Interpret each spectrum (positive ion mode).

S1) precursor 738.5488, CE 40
(738.548 100) C40H77NNaO9+ (precursor) | (484.325 3) C24H47NNaO7+ | (82.057 3) | (82.063 2) C3H9NNa+ | (300.954 1) | (597.488 1)
Result: Tentative composition C40H77NNaO9+. Another ion of the same compound would help confirm this. Eluted at 7.8 min.

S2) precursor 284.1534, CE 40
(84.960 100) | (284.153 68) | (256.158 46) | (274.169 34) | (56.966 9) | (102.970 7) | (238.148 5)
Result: Probably not a sample metabolite as such: calcium adduct ion, CaC13H26NO3+. Eluted at 7.8 min.

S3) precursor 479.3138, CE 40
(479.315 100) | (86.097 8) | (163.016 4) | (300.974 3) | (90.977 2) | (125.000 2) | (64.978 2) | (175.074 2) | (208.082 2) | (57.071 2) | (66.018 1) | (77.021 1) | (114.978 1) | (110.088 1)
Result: By mass alone: 86.097 C5H12N+, 57.071 C4H9+. Eluted at 7.8 min.

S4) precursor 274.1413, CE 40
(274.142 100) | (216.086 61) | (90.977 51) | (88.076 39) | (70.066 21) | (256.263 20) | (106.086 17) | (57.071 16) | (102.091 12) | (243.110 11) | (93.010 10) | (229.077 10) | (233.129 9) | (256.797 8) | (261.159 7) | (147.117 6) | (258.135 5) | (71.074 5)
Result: By mass alone: 147.117 C11H15+, 106.086 C4H12NO2+, 88.076 C4H10NO+, 70.066 C4H8N+, 57.071 C4H9+. Eluted at 7.9 min.

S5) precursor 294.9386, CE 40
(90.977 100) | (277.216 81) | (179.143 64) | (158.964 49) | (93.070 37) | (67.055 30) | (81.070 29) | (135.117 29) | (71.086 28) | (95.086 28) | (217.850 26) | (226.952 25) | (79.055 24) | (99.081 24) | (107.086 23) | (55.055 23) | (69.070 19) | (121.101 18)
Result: Probably not a sample metabolite as such: salt cluster ion, C4O4F6Na3+. This scan alone may not settle the call. The spectrum may be mixed. Eluted at 7.8 min.

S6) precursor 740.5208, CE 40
(306.279 100) | (164.009 32) C2H8NNaO4P+ | (120.966 21) | (599.501 13) C37H68NaO4+ | (67.055 11) C5H7+ | (697.478 10) C37H71NaO8P+ loss of C2H5N | (300.978 9) | (98.060 8) C5H8NO+ | (300.946 8) | (69.070 8) C5H9+ | (95.086 7) C7H11+ | (81.070 7) C6H9+ | (93.070 6) C7H9+ | (233.090 5) | (58.983 5)
Result: Likely formula C39H76NO8P ([M+Na]+, ion C39H76NNaO8P+). This scan alone may not settle the call. The spectrum may be mixed. Eluted at 7.8 min.

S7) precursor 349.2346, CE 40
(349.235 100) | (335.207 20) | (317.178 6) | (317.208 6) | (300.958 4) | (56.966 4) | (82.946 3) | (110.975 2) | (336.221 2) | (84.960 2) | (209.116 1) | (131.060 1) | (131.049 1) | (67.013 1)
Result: Neutral losses: CH4O to 317.208. By mass alone: 131.060 C8H7N2+. Eluted at 7.8 min.

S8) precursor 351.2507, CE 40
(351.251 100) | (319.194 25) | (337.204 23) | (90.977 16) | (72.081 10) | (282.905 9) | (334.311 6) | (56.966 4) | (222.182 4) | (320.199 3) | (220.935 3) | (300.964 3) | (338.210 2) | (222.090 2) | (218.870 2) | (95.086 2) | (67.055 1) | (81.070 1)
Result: Composition C19H36NaO4+; not identified further. Another ion of the same compound would help confirm this. The spectrum may be mixed. Eluted at 7.8 min.

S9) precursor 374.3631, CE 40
(374.363 100) C22H48NO3+ (precursor) | (312.326 39) C20H42NO+ loss of C2H6O2 | (88.076 16) C4H10NO+ | (102.092 10) C5H12NO+ | (70.066 10) C4H8N+ | (300.978 6) | (57.071 5) C4H9+ | (356.353 4) C22H46NO2+ loss of H2O | (313.329 4) | (311.189 3) | (71.086 2) C5H11+ | (91.058 2) | (73.047 2) | (358.072 2) | (300.937 2) | (315.164 1) | (225.933 1)
Result: Tentatively 2-[hexadecyl-[2-(2-hydroxyethoxy)ethyl]amino]ethanol, CCCCCCCCCCCCCCCCN(CCO)CCOCCO or a related isomer (C22H47NO3, [M+H]+). Eluted at 7.8 min.
Possible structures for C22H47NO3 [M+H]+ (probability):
- 2-[hexadecyl-[2-(2-hydroxyethoxy)ethyl]amino]ethanol, CCCCCCCCCCCCCCCCN(CCO)CCOCCO 0.60
- not listed 0.40

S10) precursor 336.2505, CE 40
(206.115 100) C10H17NNaO2+ | (336.252 27) C18H35NNaO3+ (precursor) | (151.097 5) | (318.240 4) C18H33NNaO2+ loss of H2O | (94.027 4) C3H5NNaO+ | (207.119 4) | (215.019 4)
Result: Tentative composition C18H35NNaO3+. Another ion of the same compound would help confirm this. Eluted at 7.8 min.

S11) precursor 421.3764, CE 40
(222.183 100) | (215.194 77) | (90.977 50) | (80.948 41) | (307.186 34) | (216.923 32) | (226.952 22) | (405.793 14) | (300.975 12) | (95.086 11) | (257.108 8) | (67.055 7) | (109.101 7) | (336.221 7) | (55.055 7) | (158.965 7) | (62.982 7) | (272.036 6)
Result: Composition C24H50N2NaO2+; not identified further. Eluted at 7.8 min.

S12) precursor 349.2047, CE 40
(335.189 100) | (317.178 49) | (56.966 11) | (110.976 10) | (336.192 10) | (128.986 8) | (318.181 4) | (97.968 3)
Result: Neutral losses: CH4O to 317.178. Ranked ion formulas (unconfirmed): C17H33O5S+ 0.13. Eluted at 7.8 min.

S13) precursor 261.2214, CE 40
(261.221 100) C18H29O+ (precursor) | (98.097 38) | (93.070 32) C7H9+ | (107.086 20) C8H11+ | (121.101 19) C9H13+ | (79.055 19) C6H7+ | (81.071 18) C6H9+ | (243.211 16) C18H27+ loss of H2O | (95.086 14) C7H11+ | (135.117 14) C10H15+ | (67.055 13) C5H7+ | (149.133 11) C11H17+ | (91.055 8) C7H7+ | (163.148 7) C12H19+ loss of C6H10O | (131.086 7) C10H11+ | (145.101 7) C11H13+ | (133.101 7) C10H13+ | (109.102 7) C8H13+
Result: Composition C18H29O+; not identified further. Eluted at 7.8 min.

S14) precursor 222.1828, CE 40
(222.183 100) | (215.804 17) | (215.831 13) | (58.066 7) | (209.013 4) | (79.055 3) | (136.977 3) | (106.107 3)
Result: Composition C12H25NNaO+; not identified further. Another ion of the same compound would help confirm this. Eluted at 7.8 min.

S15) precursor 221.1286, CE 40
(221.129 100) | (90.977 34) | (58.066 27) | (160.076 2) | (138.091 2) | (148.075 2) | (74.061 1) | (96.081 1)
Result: Composition C12H17N2O2+; not identified further. The spectrum may be mixed. Eluted at 7.8 min.

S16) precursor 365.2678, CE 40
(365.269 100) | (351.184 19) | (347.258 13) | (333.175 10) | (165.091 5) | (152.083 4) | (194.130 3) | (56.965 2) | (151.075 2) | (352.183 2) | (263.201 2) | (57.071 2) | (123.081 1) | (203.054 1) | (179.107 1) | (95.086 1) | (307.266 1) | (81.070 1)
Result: Tentative composition C22H37O4+. This spectrum alone may not be enough to confirm it. Eluted at 7.8 min.

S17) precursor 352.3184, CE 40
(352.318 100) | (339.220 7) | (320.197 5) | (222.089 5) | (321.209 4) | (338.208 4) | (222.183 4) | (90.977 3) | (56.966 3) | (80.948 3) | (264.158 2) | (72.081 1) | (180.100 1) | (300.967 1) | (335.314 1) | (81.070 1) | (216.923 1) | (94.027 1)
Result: Composition C20H43NNaO2+; not identified further. Another ion of the same compound would help confirm this. The spectrum may be mixed. Eluted at 7.8 min.

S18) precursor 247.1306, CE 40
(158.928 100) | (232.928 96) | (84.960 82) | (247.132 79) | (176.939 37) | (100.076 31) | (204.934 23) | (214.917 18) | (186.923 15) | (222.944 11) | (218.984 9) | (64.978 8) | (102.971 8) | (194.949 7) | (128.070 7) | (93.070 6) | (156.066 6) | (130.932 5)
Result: By mass alone: 100.076 C5H10NO+, 93.070 C7H9+. The spectrum may be mixed. Eluted at 7.8 min.

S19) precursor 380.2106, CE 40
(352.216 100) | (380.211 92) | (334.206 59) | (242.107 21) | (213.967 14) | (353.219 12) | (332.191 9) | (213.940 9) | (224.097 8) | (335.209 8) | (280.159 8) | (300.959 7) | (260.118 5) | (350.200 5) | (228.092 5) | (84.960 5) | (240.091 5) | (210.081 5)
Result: Neutral losses: CO to 352.216, CH2O2 to 334.206. Ranked ion formulas (unconfirmed): C17H34NO6S+ 0.47. Eluted at 7.8 min.

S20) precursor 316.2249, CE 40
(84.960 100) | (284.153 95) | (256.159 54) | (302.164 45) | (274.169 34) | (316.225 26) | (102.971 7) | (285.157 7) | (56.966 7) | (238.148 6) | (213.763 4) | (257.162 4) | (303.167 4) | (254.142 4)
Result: Composition C18H31NNaO2+; not identified further. Another ion of the same compound would help confirm this. Some main peaks are unassigned, so the spectrum may be mixed. The spectrum may be mixed. Eluted at 7.8 min.

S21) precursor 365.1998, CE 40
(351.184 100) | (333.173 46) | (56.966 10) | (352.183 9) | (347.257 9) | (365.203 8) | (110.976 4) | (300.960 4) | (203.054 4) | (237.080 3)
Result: Neutral losses: CH4O to 333.173. Ranked ion formulas (unconfirmed): C17H33O6S+ 0.10. The spectrum may be mixed. Eluted at 7.8 min.

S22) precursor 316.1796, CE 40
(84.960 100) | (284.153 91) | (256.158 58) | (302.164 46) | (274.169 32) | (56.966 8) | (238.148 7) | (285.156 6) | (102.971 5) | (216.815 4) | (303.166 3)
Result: Neutral losses: CH4O to 284.153, C2H2O to 274.169, C2H4O2 to 256.158. Eluted at 7.8 min.

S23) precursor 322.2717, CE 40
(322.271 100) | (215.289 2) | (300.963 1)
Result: Composition C18H37NNaO2+; not identified further. Another ion of the same compound would help confirm this. Eluted at 7.8 min.

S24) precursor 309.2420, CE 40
(277.216 100) C18H29O2+ loss of CH4O | (179.143 83) C12H19O+ | (214.822 74) | (309.242 69) C19H33O3+ (precursor) | (81.070 45) C6H9+ | (93.070 39) C7H9+ | (71.086 36) C5H11+ | (135.117 36) C10H15+ | (67.055 34) C5H7+ | (107.049 32) C7H7O+ | (214.849 31) | (181.087 30) C10H13O3+ | (79.055 30) C6H7+ | (99.081 28) C6H11O+ | (121.101 28) C9H13+ | (95.086 28) C7H11+ | (107.086 27) C8H11+ | (300.955 25)
Result: Tentative composition C19H33O3+. The spectrum may be mixed. Eluted at 7.8 min.

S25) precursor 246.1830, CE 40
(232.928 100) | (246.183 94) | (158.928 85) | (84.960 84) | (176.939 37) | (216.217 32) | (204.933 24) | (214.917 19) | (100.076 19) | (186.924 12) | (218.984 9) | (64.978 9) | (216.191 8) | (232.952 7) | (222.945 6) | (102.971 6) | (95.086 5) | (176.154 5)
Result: Reads as inorganic or metal-containing ion. Eluted at 7.8 min.

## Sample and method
Organism: Triticum aestivum
Acquired on: Thermo Q Exactive HF-X Orbitrap
Material: grain
Extract: 80% methanol
Strain: Zhengmai 7698
Method: positive polarity, C18
Run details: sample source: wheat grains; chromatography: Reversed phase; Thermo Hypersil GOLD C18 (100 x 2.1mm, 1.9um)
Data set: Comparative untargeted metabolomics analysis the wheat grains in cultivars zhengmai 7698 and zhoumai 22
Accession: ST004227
